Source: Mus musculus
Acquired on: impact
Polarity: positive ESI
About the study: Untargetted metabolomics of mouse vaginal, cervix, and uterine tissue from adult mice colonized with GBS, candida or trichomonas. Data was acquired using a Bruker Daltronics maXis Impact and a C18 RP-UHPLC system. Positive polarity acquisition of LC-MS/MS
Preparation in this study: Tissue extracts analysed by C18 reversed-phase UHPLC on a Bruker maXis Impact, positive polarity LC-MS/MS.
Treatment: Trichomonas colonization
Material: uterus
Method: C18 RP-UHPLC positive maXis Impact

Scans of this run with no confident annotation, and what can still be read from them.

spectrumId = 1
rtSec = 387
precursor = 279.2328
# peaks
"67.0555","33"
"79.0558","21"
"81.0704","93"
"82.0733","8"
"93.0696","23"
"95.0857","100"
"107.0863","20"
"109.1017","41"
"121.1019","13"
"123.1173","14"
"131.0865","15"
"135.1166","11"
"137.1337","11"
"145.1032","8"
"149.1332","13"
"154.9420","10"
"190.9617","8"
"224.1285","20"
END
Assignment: Likely the lipid FA 18:3 (C18H30O2, [M+H]+). Estimated probability 0.80.
Peak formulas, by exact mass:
- 81.0704 = C6H9+
- 93.0696 = C7H9+
- 95.0857 = C7H11+
- 107.0863 = C8H11+
- 109.1017 = C8H13+
- 121.1019 = C9H13+
- 123.1173 = C9H15+
- 131.0865 = C10H11+
- 135.1166 = C10H15+
- 137.1337 = C10H17+
- 149.1332 = C11H17+

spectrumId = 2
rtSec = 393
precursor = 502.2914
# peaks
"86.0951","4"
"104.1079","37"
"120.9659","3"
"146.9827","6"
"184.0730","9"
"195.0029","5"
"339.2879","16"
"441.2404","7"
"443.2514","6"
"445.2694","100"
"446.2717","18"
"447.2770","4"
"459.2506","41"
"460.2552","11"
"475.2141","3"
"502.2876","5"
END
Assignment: Likely formula C23H46NO7P ([M+Na]+, ion C23H46NNaO7P+). Class: Glycerophospholipids. Estimated probability 0.99.
Peak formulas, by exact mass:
- 104.1079 = C5H14NO+
- 146.9827 = C2H5NaO4P+
- 195.0029 = C3H9NaO6P+
- 339.2879 = C19H40NaO3+
- 441.2404 = C21H39NaO6P+ (C2H7NO lost)
- 445.2694 = C21H43NaO6P+ (C2H3NO lost)
- 459.2506 = C21H41NaO7P+ (C2H5N lost)
- 502.2876 = C23H46NNaO7P+ (precursor)

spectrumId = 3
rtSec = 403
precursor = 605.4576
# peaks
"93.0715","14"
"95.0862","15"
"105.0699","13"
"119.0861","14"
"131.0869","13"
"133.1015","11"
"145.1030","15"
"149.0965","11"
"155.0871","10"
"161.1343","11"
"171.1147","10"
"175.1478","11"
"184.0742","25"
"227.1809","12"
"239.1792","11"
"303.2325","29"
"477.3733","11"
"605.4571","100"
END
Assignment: The ion at 303.2325 would be the monomer if this is a proton-bound dimer. Small ions: 149.0965 C10H13O+, 133.1015 C10H13+, 119.0861 C9H11+, 105.0699 C8H9+, 95.0862 C7H11+.

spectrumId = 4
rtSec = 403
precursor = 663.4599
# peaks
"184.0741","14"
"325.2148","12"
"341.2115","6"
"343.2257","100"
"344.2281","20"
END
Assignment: [2M+Na]+ of C20H32O3; a weak lead is Grindelic acid, CC1=CCC2C(C)(C)CCCC2(C)C12CCC(C)(CC(=O)O)O2 or something close to it. Another ion of the same compound would help confirm this. Estimated probability 0.60.
Peak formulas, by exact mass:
- 325.2148 = C20H30NaO2+
- 341.2115 = C22H29O3+
- 343.2257 = C20H32NaO3+

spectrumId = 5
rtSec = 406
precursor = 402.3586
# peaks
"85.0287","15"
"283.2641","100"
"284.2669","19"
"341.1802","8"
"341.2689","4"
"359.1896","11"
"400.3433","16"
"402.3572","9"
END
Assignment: [M]+ of C23H48NO4; a weak lead is 2-hexadecanoyloxyethyl-bis(2-hydroxyethyl)-methylazanium, CCCCCCCCCCCCCCCC(=O)OCC[N+](C)(CCO)CCO or something close to it. A better scan would help confirm this. Estimated probability 0.64.
Peak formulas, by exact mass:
- 85.0287 = C4H5O2+
- 283.2641 = C18H35O2+
- 402.3572 = C23H48NO4+ (precursor)
Chance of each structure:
- 2-hexadecanoyloxyethyl-bis(2-hydroxyethyl)-methylazanium, CCCCCCCCCCCCCCCC(=O)OCC[N+](C)(CCO)CCO as [M]+ (64%)
- 2-[2-[2-(methylamino)ethoxy]ethoxy]ethyl hexadecanoate, CCCCCCCCCCCCCCCC(=O)OCCOCCOCCNC as [M+H]+ (5%)
- other (31%)

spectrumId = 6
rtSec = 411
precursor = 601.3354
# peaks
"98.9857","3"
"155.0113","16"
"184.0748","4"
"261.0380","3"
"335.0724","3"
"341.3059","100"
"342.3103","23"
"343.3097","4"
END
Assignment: Likely the lipid LPI 18:0 (C27H53O12P, [M+H]+). Estimated probability 0.78.
Peak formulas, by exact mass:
- 155.0113 = C3H8O5P+
- 341.3059 = C21H41O3+

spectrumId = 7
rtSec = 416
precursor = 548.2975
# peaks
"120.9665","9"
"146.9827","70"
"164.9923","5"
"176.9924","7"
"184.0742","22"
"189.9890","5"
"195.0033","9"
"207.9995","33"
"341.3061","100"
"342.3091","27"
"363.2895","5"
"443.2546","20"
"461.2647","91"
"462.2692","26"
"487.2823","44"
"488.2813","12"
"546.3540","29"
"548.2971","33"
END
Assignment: Tentatively the lipid LPS 18:0 (C24H48NO9P, [M+Na]+). Estimated probability 0.65.
Peak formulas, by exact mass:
- 146.9827 = C2H5NaO4P+
- 164.9923 = C2H7NaO5P+
- 176.9924 = C3H7NaO5P+
- 189.9890 = C3H6NNaO5P+
- 195.0033 = C3H9NaO6P+
- 207.9995 = C3H8NNaO6P+
- 341.3061 = C21H41O3+
- 443.2546 = C21H41NaO6P+
- 461.2647 = C21H43NaO7P+ (C3H5NO2 lost)
- 487.2823 = C23H45NaO7P+ (CH3NO2 lost)
- 548.2971 = C24H48NNaO9P+ (precursor)

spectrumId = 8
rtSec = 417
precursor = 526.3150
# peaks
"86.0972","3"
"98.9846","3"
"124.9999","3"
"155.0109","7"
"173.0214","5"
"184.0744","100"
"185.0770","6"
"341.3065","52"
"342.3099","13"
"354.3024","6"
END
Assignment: Tentatively the lipid LPS 18:0 (C24H48NO9P, [M+H]+). Estimated probability 0.58.
Peak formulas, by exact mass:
- 155.0109 = C3H8O5P+
- 173.0214 = C3H10O6P+
- 341.3065 = C21H41O3+
- 354.3024 = C21H40NO3+

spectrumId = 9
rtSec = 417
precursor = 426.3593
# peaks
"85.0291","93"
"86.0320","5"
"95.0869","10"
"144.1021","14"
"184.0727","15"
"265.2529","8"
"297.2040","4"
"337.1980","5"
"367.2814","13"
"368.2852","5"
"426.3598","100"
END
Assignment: Composition C25H48NO4+; not identified further. Class: Fatty Acyls. A better scan would help confirm this. Estimated probability 0.97.
Peak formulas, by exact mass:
- 85.0291 = C4H5O2+
- 95.0869 = C7H11+
- 144.1021 = C7H14NO2+
- 265.2529 = C18H33O+
- 426.3598 = C25H48NO4+ (precursor)

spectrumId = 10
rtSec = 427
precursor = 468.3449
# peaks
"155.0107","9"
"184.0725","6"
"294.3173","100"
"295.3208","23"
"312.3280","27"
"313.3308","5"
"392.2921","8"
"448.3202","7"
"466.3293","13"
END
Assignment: Likely the lipid LPE O-18:0 (C23H50NO6P, [M+H]+). Estimated probability 0.89.
Peak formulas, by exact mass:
- 155.0107 = C3H8O5P+
- 294.3173 = C20H40N+
- 312.3280 = C20H42NO+

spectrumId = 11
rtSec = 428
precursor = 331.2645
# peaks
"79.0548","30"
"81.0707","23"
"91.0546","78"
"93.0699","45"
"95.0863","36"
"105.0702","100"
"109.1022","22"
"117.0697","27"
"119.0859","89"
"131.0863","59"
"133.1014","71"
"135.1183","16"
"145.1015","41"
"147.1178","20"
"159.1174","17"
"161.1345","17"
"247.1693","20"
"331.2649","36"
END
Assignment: Likely formula C22H34O2 ([M+H]+, ion C22H35O2+). Class: Fatty Acyls. Estimated probability 0.80.
Peak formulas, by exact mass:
- 79.0548 = C6H7+
- 81.0707 = C6H9+
- 91.0546 = C7H7+
- 93.0699 = C7H9+
- 95.0863 = C7H11+
- 105.0702 = C8H9+
- 109.1022 = C8H13+
- 117.0697 = C9H9+
- 119.0859 = C9H11+
- 131.0863 = C10H11+
- 133.1014 = C10H13+
- 135.1183 = C10H15+
- 145.1015 = C11H13+
- 147.1178 = C11H15+
- 159.1174 = C12H15+
- 247.1693 = C16H23O2+ (C6H12 lost)
- 331.2649 = C22H35O2+ (precursor)

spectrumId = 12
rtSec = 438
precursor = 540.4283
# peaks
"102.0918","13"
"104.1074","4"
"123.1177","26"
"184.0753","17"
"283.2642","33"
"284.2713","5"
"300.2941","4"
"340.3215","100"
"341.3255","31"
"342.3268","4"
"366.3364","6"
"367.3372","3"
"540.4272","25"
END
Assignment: Likely formula C31H57NO6 ([M+H]+, ion C31H58NO6+). Class: Fatty Acyls. Estimated probability 0.80.
Peak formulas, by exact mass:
- 102.0918 = C5H12NO+
- 104.1074 = C5H14NO+
- 123.1177 = C9H15+
- 283.2642 = C18H35O2+
- 340.3215 = C21H42NO2+
- 540.4272 = C31H58NO6+ (precursor)
Chance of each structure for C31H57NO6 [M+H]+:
- CCCCCCCCCCCCCCCC(=O)OCCN1C(C)(C)CC(OC(=O)CCC(=O)O)CC1(C)C (in silico) (23%)
- other (77%)

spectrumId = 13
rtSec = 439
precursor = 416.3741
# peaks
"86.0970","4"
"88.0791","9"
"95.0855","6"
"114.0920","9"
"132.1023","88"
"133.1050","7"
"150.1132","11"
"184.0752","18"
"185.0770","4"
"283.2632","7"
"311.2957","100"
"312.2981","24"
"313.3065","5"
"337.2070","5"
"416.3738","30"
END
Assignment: [M+H]+ of C24H49NO4; a weak lead is CCCCCCCCCCCCCCCCCC(=O)OCCN(CCO)CCO or something close to it. Class: Fatty Acyls. Estimated probability 0.62.
Peak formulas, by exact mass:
- 86.0970 = C5H12N+
- 95.0855 = C7H11+
- 114.0920 = C6H12NO+
- 132.1023 = C6H14NO2+
- 150.1132 = C6H16NO3+
- 283.2632 = C18H35O2+
- 311.2957 = C20H39O2+
- 416.3738 = C24H50NO4+ (precursor)
Chance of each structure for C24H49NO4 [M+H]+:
- CCCCCCCCCCCCCCCCCC(=O)OCCN(CCO)CCO (62%)
- other (38%)

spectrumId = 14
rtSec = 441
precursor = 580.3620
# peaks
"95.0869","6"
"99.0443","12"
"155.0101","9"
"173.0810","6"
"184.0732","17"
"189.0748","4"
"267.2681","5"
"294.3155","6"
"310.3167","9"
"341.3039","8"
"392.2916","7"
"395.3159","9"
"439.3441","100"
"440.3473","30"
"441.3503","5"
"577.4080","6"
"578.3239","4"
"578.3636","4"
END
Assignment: Composition C28H55NO9P+; not identified further. A better scan would help confirm this. Estimated probability 0.91.
Peak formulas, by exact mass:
- 95.0869 = C7H11+
- 99.0443 = C5H7O2+
- 155.0101 = C3H8O5P+
- 173.0810 = C8H13O4+
- 294.3155 = C20H40N+
- 395.3159 = C24H43O4+
- 439.3441 = C26H47O5+

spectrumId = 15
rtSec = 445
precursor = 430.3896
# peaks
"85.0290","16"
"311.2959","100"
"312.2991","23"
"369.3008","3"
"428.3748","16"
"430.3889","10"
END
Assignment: Ion formula probably C25H52NO4+. Estimated probability 0.69.
Peak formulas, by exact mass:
- 85.0290 = C4H5O2+
- 311.2959 = C20H39O2+
- 430.3889 = C25H52NO4+ (precursor)
Chance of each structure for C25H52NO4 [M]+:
- bis(2-hydroxyethyl)-methyl-(2-octadecanoyloxyethyl)azanium, CCCCCCCCCCCCCCCCCC(=O)OCC[N+](C)(CCO)CCO (21%)
- other (79%)

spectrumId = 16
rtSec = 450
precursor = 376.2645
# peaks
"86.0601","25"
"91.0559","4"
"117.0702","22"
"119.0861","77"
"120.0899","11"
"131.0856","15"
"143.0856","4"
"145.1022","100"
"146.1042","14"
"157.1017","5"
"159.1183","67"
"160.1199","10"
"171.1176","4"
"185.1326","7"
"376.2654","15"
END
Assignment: Ion formula probably C26H34NO+. Estimated probability 0.58.
Peak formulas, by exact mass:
- 86.0601 = C4H8NO+
- 117.0702 = C9H9+
- 119.0861 = C9H11+
- 131.0856 = C10H11+
- 145.1022 = C11H13+
- 157.1017 = C12H13+
- 159.1183 = C12H15+
- 171.1176 = C13H15+
- 185.1326 = C14H17+
- 376.2654 = C26H34NO+ (precursor)

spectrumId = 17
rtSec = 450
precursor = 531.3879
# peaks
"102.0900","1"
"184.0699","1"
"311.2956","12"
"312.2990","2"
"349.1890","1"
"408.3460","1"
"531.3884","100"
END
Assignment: Likely formula C27H56O8 ([M+Na]+, ion C27H56NaO8+). Class: Organooxygen compounds. Another ion of the same compound would help confirm this. Estimated probability 0.70.
Peak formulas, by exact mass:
- 311.2956 = C20H39O2+
- 531.3884 = C27H56NaO8+ (precursor)

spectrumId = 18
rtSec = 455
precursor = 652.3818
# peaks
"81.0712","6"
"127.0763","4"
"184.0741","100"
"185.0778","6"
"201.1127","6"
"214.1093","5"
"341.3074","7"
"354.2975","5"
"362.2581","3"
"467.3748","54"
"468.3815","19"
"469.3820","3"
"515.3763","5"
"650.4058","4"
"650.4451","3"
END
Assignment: Likely formula C31H58NO11P ([M+H]+, ion C31H59NO11P+). Class: Glycerophospholipids. Estimated probability 0.84.
Peak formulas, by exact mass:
- 127.0763 = C7H11O2+
- 201.1127 = C10H17O4+
- 341.3074 = C21H41O3+
- 467.3748 = C28H51O5+
- 468.3815 = C24H55NO5P+

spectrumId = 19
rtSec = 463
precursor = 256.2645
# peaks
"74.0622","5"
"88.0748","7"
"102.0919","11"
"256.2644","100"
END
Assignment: Likely formula C16H33NO ([M+H]+, ion C16H34NO+).

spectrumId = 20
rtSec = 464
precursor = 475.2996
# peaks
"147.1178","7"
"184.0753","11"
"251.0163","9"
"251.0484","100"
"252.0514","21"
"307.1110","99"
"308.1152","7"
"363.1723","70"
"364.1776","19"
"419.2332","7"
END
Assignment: Likely formula C28H43O4P ([M+H]+, ion C28H44O4P+). Class: Organic phosphoric acids and derivatives. Estimated probability 0.90.
Peak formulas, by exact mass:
- 147.1178 = C11H15+
- 251.0484 = C12H12O4P+
- 307.1110 = C16H20O4P+
- 363.1723 = C20H28O4P+
Chance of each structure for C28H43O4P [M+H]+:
- bis(2,4-ditert-butylphenyl) hydrogen phosphate, CC(C)(C)c1ccc(OP(=O)(O)Oc2ccc(C(C)(C)C)cc2C(C)(C)C)c(C(C)(C)C)c1 (30%)
- bis(2,6-ditert-butylphenyl) hydrogen phosphate, CC(C)(C)c1cccc(C(C)(C)C)c1OP(=O)(O)Oc1c(C(C)(C)C)cccc1C(C)(C)C (7%)
- CC(C)(C)CC(C)(C)c1ccc(OP(=O)(O)Oc2ccc(C(C)(C)CC(C)(C)C)cc2)cc1 (4%)
- bis(3,5-ditert-butylphenyl) hydrogen phosphate, CC(C)(C)c1cc(OP(=O)(O)Oc2cc(C(C)(C)C)cc(C(C)(C)C)c2)cc(C(C)(C)C)c1 (3%)
- other (56%)

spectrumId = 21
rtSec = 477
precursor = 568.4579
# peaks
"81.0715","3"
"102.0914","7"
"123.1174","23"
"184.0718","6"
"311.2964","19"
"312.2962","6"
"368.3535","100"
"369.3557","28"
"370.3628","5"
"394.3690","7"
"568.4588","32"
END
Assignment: Likely formula C33H61NO6 ([M+H]+, ion C33H62NO6+). Estimated probability 0.84.
Peak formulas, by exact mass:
- 102.0914 = C5H12NO+
- 123.1174 = C9H15+
- 311.2964 = C20H39O2+
- 368.3535 = C23H46NO2+
- 394.3690 = C25H48NO2+
- 568.4588 = C33H62NO6+ (precursor)
Chance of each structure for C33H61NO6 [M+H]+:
- CCCCCCCCCCCCCCCCCC(=O)OCCN1C(C)(C)CC(OC(=O)CCC(=O)O)CC1(C)C (in silico) (21%)
- other (79%)

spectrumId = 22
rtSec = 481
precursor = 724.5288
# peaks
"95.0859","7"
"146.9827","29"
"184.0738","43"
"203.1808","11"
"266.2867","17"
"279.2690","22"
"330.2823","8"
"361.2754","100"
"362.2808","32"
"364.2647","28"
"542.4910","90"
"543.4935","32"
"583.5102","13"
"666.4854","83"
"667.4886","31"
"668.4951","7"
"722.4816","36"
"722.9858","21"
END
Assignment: Composition C41H75NO7P+; not identified further.

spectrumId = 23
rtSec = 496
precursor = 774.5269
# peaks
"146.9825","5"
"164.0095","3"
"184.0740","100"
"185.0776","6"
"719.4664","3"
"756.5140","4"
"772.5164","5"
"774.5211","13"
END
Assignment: Tentatively the lipid PS 35:2 (C41H76NO10P, [M+H]+). Estimated probability 0.57.

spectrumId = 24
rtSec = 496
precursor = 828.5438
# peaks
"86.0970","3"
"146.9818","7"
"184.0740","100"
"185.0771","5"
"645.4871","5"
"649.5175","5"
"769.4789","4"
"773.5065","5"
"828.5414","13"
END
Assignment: Ion formula probably C44H79NO11P+. A better scan would help confirm this. Estimated probability 0.61.
Peak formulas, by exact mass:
- 645.4871 = C36H70O7P+
- 649.5175 = C36H74O7P+
- 828.5414 = C44H79NO11P+ (precursor)
Chance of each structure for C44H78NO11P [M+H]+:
- CCCCCC=CCC1C(=CC2OC2CCCC(=O)OC(COC(=O)CCCCCCCCCCCCCCC)COP(=O)([O-])OCC[N+](C)(C)C)C(=O)CC1O (25%)
- CCCCCCCCCCCCCCCC(=O)OCC(COP(=O)([O-])OCC[N+](C)(C)C)OC(=O)CCCC=CCC1OC1C=C1C(=O)CC(O)C1CCCCC (4%)
- other (71%)

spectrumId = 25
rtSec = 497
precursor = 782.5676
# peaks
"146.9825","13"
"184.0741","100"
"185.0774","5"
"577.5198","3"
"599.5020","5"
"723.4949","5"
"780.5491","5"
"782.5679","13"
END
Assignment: Ion formula probably C44H81NO8P+. Class: Glycerophospholipids. Estimated probability 0.70.
